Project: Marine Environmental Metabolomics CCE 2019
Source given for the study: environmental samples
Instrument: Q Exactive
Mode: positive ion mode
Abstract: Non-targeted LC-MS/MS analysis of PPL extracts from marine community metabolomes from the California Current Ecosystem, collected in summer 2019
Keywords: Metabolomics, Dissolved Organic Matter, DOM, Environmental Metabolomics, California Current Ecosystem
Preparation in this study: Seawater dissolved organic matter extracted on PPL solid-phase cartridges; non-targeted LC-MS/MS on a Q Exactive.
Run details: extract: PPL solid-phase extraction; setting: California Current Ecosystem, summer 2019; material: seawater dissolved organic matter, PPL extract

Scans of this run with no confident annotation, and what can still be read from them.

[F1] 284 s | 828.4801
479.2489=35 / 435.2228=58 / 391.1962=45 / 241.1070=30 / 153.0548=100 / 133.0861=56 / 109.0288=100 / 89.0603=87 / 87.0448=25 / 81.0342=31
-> Low-mass fragments fit 153.0548 C8H9O3+, 133.0861 C6H13O3+, 109.0288 C6H5O2+, 89.0603 C4H9O2+, 87.0448 C4H7O2+, 81.0342 C5H5O+.

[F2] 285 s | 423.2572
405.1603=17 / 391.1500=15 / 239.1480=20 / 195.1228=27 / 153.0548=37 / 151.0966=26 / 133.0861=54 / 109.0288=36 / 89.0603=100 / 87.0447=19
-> Low-mass fragments fit 153.0548 C8H9O3+, 133.0861 C6H13O3+, 109.0288 C6H5O2+, 89.0603 C4H9O2+, 87.0447 C4H7O2+.

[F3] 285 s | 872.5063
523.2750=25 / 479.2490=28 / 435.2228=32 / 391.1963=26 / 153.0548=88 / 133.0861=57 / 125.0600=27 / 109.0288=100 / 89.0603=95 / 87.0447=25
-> Low-mass fragments fit 133.0861 C6H13O3+, 125.0600 C7H9O2+, 109.0288 C6H5O2+, 89.0603 C4H9O2+, 87.0447 C4H7O2+.

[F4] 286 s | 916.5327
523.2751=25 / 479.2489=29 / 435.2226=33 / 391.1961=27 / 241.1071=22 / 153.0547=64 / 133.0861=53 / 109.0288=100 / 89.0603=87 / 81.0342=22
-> Low-mass fragments fit 133.0861 C6H13O3+, 109.0288 C6H5O2+, 89.0603 C4H9O2+, 81.0342 C5H5O+.

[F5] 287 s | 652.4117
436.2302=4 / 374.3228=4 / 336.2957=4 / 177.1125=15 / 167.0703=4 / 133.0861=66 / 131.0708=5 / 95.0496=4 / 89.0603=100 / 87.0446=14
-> [M+NH4]+ of C28H58O15, probably HO-PEG14-OH, OCCOCCOCCOCCOCCOCCOCCOCCOCCOCCOCCOCCOCCOCCO. Likely class: Organooxygen compounds. Confidence 0.84.
Structure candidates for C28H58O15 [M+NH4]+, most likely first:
0.84 HO-PEG14-OH, OCCOCCOCCOCCOCCOCCOCCOCCOCCOCCOCCOCCOCCOCCO
0.16 none of these
Peak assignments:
m/z 87.0446 C4H7O2+
m/z 89.0603 C4H9O2+ (*CCOCCO)
m/z 95.0496 C6H7O+
m/z 131.0708 C6H11O3+
m/z 133.0861 C6H13O3+ (*CCOCCOCCO)
m/z 167.0703 C9H11O3+
m/z 177.1125 C8H17O4+ (*CCOCCOCCOCCO)

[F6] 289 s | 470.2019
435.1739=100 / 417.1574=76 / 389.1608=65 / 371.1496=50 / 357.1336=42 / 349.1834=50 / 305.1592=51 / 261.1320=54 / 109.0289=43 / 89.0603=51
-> Likely formula C22H28O10 ([M+NH4]+, ion C22H32NO10+).

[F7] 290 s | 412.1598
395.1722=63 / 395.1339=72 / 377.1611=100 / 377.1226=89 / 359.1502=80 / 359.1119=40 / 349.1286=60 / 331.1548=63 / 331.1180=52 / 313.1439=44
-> The ion is C19H26NO9+. Confidence 0.94.
Peak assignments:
m/z 331.1180 C18H19O6+ (CH7NO3 lost)
m/z 349.1286 C18H21O7+ (CH5NO2 lost)
m/z 395.1339 C19H23O9+ (NH3 lost)

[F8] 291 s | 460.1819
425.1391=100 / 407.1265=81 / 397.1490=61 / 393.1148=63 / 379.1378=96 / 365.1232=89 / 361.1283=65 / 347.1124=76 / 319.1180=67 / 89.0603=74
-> Likely formula C20H26O11 ([M+NH4]+, ion C20H30NO11+). Confidence 0.94.
Peak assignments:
m/z 89.0603 C4H9O2+
m/z 319.1180 C17H19O6+
m/z 347.1124 C18H19O7+
m/z 361.1283 C19H21O7+ (CH9NO4 lost)
m/z 365.1232 C18H21O8+ (C2H9NO3 lost)
